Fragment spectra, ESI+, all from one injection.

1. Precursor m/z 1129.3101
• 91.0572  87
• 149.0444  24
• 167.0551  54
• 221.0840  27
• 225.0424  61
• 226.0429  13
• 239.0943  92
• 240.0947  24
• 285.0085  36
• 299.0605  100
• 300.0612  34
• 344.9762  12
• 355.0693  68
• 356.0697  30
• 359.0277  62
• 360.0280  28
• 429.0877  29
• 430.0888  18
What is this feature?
Fragments with one fitting formula: 149.0444 C5H9O5+. Retention 12.7 min.

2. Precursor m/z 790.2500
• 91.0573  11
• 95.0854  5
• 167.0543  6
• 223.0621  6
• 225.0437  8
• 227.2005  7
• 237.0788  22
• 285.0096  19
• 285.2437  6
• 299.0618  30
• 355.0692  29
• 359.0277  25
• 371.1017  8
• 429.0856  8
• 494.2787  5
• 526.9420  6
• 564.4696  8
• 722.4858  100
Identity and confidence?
Reads as siloxane background ion. A better scan would help confirm this. (p = 0.93). Retention 12.6 min.

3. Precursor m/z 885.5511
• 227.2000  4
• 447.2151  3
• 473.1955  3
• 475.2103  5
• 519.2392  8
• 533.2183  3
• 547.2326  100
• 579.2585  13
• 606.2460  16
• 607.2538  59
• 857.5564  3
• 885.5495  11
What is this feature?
[M+H]+ of C55H72N4O6; a weak lead is Pheophytin-b, C=Cc1c(C)c2cc3nc(c4c5[nH]c(cc6nc(cc1[nH]2)C(C=O)=C6CC)c(C)c5C(=O)C4C(=O)OC)C(CCC(=O)OCC=C(C)CCCC(C)CCCC(C)CCCC(C)C)C3C or something close to it. Class: Tetrapyrroles and derivatives. (p = 0.66). Retention 12.7 min.
Chance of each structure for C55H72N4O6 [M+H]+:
- Pheophytin-b, C=Cc1c(C)c2cc3nc(c4c5[nH]c(cc6nc(cc1[nH]2)C(C=O)=C6CC)c(C)c5C(=O)C4C(=O)OC)C(CCC(=O)OCC=C(C)CCCC(C)CCCC(C)CCCC(C)C)C3C, p=0.66
- other, p=0.34
Assigned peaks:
- 227.2000: C14H27O2+
- 547.2326: C33H31N4O4+
- 579.2585: C34H35N4O5+
- 606.2460: C35H34N4O6+•
- 607.2538: C35H35N4O6+
- 885.5495: C55H73N4O6+ (precursor)

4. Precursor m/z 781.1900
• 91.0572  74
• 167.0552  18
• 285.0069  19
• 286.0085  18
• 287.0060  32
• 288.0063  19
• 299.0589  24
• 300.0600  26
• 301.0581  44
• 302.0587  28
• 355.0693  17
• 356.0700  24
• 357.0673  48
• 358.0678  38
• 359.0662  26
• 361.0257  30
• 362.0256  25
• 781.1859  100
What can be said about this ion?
Unassigned. Retention 12.6 min.

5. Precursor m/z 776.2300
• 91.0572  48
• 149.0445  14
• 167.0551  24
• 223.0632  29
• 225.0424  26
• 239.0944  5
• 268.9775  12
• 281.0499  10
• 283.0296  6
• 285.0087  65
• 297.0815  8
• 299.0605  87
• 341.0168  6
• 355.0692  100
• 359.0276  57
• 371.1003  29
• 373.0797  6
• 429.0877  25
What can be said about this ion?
Reads as siloxane background ion. (p = 0.95). Retention 12.6 min.

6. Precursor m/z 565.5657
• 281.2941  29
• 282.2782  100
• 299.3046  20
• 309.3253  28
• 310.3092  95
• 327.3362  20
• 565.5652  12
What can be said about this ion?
Likely N-[2-(hexadecanoylamino)ethyl]octadecanamide, CCCCCCCCCCCCCCCCCC(=O)NCCNC(=O)CCCCCCCCCCCCCCC or a close isomer (C36H72N2O2, [M+H]+). Class: Fatty Acyls. (p = 0.73). Retention 12.6 min.
Chance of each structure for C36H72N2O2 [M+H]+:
- N-[2-(hexadecanoylamino)ethyl]octadecanamide, CCCCCCCCCCCCCCCCCC(=O)NCCNC(=O)CCCCCCCCCCCCCCC, p=0.73
- other, p=0.27
Assigned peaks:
- 281.2941: C18H37N2+
- 282.2782: C18H36NO+
- 299.3046: C18H39N2O+
- 309.3253: C20H41N2+
- 310.3092: C20H40NO+
- 327.3362: C20H43N2O+
- 565.5652: C36H73N2O2+ (precursor)

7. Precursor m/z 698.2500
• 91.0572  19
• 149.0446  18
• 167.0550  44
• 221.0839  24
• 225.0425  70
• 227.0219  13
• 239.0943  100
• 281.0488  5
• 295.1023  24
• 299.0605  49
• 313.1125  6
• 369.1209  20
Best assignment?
Reads as siloxane background ion. (p = 0.95). Retention 12.5 min.

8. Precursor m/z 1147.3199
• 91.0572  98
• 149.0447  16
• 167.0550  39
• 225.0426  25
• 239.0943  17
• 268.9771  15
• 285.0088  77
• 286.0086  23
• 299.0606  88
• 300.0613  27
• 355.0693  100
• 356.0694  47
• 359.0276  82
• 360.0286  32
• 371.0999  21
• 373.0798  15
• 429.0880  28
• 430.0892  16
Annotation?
Reads as siloxane background ion. (p = 0.95). Retention 12.6 min.
